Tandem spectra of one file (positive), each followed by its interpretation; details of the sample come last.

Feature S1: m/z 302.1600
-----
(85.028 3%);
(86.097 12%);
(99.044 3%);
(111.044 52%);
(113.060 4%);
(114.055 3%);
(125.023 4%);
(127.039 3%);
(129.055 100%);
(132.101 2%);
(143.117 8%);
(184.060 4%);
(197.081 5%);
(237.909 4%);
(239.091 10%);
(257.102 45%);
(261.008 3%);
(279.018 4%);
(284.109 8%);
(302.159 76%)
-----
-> Ion formula probably C14H24NO6+. This ion alone may not settle the call. Confidence 0.64. Eluted at 5.8 min.
Peak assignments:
  86.097 C5H12N+
  111.044 C6H7O2+ (C8H17NO4 lost)
  125.023 C6H5O3+ (C8H19NO3 lost)
  129.055 C6H9O3+ (C8H15NO3 lost)
  197.081 C10H13O4+ (C4H11NO2 lost)
  239.091 C12H15O5+ (C2H9NO lost)
  257.102 C12H17O6+ (C2H7N lost)
  302.159 C14H24NO6+ precursor

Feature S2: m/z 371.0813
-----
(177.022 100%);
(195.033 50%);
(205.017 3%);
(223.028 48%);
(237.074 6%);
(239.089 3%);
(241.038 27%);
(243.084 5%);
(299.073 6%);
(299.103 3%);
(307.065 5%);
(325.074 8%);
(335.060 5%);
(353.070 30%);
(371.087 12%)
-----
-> Precursor loses H2O to 353.070. Candidate ion formulas, none certain: C17H15N4O4S+ (score 0.56, explains 95%); C11H16N4NaO9+ (score 0.11, explains 92%). If right, neutral C17H14N4O4S, [M+H]+. Under C17H15N4O4S+: fragments: 353.070 C17H13N4O3S+, 335.060 C17H11N4O2S+, 325.074 C16H13N4O2S+, 307.065 C16H11N4OS+, 243.084 C15H15OS+, 241.038 C8H9N4O3S+, 195.033 C7H7N4OS+. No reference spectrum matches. Eluted at 5.9 min.

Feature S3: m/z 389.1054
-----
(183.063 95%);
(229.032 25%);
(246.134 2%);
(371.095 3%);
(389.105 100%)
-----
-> C14H22NaO11+; most likely C14H22O11 as [M+Na]+. No structure assigned. Confidence 0.82. Eluted at 5.9 min.
Peak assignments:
  183.063 C7H12NaO4+
  229.032 C7H10NaO7+ (C7H12O4 lost)
  389.105 C14H22NaO11+ precursor

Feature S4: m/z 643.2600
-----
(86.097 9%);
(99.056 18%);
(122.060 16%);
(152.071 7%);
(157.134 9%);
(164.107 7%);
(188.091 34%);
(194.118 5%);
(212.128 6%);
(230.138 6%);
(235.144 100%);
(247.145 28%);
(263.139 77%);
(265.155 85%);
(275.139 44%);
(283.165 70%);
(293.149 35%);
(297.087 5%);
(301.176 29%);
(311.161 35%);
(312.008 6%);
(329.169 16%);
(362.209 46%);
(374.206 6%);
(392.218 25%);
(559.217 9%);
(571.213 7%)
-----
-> By mass alone: 164.107 C10H14NO+, 157.134 C8H17N2O+, 152.071 C8H10NO2+, 122.060 C7H8NO+, 99.056 C4H7N2O+, 86.097 C5H12N+. Formula: undetermined. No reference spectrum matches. Eluted at 5.7 min.

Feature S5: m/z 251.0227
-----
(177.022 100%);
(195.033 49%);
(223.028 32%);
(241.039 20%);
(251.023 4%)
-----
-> Likely calcium adduct ion: CaC10H11O5+. Confidence 0.95. Eluted at 5.8 min.

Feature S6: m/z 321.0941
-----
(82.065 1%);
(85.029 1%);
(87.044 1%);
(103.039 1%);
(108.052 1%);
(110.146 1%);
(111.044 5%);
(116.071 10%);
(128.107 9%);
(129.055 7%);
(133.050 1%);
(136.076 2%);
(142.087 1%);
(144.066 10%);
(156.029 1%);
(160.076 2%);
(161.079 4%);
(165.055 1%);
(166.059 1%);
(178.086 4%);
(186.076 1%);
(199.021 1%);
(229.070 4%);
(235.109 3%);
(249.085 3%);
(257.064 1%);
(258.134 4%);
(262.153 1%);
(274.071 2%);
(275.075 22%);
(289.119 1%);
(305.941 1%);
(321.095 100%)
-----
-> The ion is C14H18NaO7+. This ion alone may not settle the call. Eluted at 5.9 min.

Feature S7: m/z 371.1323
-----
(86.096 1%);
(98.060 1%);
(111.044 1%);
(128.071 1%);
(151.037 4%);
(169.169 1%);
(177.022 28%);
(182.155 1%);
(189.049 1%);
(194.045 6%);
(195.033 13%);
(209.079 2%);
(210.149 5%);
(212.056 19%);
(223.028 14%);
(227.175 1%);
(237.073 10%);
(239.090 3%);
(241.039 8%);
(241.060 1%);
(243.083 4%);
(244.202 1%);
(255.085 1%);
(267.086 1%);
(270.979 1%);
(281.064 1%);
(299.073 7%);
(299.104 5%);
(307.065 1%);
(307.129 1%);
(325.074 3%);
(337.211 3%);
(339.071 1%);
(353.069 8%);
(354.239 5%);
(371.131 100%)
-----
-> Precursor loses C5H8O4 to 239.090. By mass alone: 111.044 C6H7O2+. Formula: undetermined. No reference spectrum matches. Eluted at 5.9 min.

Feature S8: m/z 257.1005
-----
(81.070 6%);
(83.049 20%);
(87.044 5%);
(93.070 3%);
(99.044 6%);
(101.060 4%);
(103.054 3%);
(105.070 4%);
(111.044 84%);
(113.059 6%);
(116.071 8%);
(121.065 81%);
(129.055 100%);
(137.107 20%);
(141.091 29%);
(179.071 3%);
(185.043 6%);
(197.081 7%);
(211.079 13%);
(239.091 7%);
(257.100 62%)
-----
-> The ion at 129.055 would be the monomer if this is a proton-bound dimer. By mass alone: 141.091 C8H13O2+, 137.107 C8H13N2+, 129.055 C6H9O3+, 121.065 C8H9O+, 116.071 C5H10NO2+, 111.044 C6H7O2+, 99.044 C5H7O2+, 87.044 C4H7O2+, 83.049 C5H7O+, 81.070 C6H9+. Formula: undetermined. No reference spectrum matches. Eluted at 5.8 min.

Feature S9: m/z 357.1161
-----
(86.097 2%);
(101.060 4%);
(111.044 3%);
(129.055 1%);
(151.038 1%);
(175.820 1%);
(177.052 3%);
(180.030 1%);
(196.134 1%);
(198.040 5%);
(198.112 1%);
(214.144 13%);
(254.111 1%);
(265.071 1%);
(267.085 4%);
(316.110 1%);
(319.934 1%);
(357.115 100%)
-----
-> Precursor loses C6H12O6 to 177.052. By mass alone: 129.055 C6H9O3+, 111.044 C6H7O2+, 101.060 C5H9O2+, 86.097 C5H12N+. Formula: undetermined. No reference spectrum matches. Eluted at 5.8 min.

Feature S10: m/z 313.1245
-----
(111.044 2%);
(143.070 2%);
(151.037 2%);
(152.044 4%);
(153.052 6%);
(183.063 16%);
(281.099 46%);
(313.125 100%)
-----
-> Candidate ion formulas, none certain: C13H22NaO7+ (score 0.11, explains 78%). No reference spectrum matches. Eluted at 5.9 min.

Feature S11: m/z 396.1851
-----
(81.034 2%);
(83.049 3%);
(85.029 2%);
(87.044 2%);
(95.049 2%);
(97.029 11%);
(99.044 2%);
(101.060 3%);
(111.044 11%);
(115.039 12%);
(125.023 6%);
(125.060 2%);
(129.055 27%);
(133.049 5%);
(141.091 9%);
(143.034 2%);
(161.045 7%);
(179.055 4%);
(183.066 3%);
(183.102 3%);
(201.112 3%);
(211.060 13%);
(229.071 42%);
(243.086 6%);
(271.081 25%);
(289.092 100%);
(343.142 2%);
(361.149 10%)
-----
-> Precursor loses H2O + NH3 to 361.149. By mass alone: 141.091 C8H13O2+, 129.055 C6H9O3+, 125.023 C6H5O3+, 115.039 C5H7O3+, 111.044 C6H7O2+, 97.029 C5H5O2+. Formula: undetermined. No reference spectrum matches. Eluted at 5.8 min.

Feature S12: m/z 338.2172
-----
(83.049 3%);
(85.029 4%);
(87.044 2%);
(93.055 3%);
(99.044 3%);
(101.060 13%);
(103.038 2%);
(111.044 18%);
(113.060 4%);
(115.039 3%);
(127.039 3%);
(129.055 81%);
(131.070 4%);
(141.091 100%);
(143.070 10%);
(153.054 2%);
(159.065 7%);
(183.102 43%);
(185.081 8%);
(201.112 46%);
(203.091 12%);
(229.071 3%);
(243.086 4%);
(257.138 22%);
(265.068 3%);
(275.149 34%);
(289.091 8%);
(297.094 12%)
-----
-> C15H32NO7+; most likely C15H28O7 as [M+NH4]+. No structure assigned. Confidence 0.85. Eluted at 5.8 min.
Peak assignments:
  101.060 C5H9O2+
  111.044 C6H7O2+
  113.060 C6H9O2+
  129.055 C6H9O3+
  141.091 C8H13O2+ (C7H19NO5 lost)
  143.070 C7H11O3+ (C8H21NO4 lost)
  159.065 C7H11O4+ (C8H21NO3 lost)
  183.102 C10H15O3+ (C5H17NO4 lost)
  185.081 C9H13O4+ (C6H19NO3 lost)
  257.138 C13H21O5+ (C2H11NO2 lost)
  275.149 C13H23O6+ (C2H9NO lost)

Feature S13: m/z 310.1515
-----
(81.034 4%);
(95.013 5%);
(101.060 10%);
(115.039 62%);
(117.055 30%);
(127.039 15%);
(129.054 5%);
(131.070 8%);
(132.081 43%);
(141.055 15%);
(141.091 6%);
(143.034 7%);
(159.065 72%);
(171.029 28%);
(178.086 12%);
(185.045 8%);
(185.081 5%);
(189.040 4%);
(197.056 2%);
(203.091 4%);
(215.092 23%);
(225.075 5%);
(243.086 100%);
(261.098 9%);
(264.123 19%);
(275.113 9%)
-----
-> By mass alone: 141.091 C8H13O2+, 132.081 C9H10N+, 117.055 C5H9O3+, 115.039 C5H7O3+, 101.060 C5H9O2+. Formula: undetermined. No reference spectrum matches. Eluted at 5.8 min.

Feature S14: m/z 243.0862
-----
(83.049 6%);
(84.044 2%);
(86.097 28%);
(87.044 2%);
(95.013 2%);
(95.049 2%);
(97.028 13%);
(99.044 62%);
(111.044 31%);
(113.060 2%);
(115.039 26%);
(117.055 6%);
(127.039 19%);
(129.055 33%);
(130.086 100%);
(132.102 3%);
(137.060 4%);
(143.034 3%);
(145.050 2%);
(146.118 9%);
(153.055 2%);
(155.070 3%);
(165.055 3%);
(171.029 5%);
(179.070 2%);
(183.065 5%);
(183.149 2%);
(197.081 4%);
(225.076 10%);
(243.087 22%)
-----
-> Precursor loses H2O to 225.076, C5H8O4 to 111.044, C6H10O4 to 97.028. By mass alone: 129.055 C6H9O3+, 127.039 C6H7O3+, 117.055 C5H9O3+, 115.039 C5H7O3+, 111.044 C6H7O2+, 99.044 C5H7O2+, 97.028 C5H5O2+, 83.049 C5H7O+. Formula: undetermined. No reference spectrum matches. Eluted at 5.8 min.

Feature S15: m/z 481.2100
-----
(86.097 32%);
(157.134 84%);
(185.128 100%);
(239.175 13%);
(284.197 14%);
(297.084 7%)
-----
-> By mass alone: 157.134 C8H17N2O+, 86.097 C5H12N+. Often a marker: 86.097 (leucine or isoleucine immonium); isomers are possible. Formula: undetermined. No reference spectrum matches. Eluted at 5.8 min.

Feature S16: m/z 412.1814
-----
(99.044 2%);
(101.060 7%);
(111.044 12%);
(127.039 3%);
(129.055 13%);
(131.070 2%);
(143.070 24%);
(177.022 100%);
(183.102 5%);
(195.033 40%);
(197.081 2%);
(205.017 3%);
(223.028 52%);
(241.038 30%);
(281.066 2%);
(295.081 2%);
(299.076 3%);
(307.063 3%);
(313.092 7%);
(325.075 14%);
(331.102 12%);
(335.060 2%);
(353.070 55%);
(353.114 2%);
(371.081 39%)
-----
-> The ion is C16H30NO11+. This scan alone may not settle the call. Eluted at 5.9 min.

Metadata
Organism: Serratia plymuthica
Mass spectrometer: Q-Exactive
Preparation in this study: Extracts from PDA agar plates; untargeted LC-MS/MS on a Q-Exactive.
Medium: PDA agar
Treatment: monoculture
Project: Fusarium - Serratia Interaction
Repository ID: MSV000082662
